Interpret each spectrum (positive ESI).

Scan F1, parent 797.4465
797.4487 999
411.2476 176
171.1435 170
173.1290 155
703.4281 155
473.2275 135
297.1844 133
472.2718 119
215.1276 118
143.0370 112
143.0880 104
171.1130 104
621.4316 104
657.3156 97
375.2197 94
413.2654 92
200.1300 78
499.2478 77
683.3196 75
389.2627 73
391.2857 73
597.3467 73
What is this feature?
Tentative composition C36H70NaO17+. Another ion of the same compound would help confirm this. RT 5.1 min.

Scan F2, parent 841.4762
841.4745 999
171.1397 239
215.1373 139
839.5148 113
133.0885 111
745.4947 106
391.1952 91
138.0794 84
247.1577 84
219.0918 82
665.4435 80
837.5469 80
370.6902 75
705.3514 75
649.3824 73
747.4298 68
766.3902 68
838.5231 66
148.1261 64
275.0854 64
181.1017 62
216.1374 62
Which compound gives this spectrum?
Losses from the precursor: C6H8O6 to 665.4435. RT 5.1 min.

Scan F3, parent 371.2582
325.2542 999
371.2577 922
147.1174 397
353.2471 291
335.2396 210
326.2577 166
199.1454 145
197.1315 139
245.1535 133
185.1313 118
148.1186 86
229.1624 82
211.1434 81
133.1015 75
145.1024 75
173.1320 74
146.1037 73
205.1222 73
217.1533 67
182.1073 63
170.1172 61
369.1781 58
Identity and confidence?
Composition C24H35O3+; not identified further. This scan alone may not settle the call. RT 5.1 min.

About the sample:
Sample origin: Homo sapiens
Mass spectrometer: maXis
Study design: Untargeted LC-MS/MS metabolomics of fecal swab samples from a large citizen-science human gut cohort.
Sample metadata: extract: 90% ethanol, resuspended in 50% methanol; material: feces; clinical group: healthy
Dataset: AmericanGut3K dataset
MassIVE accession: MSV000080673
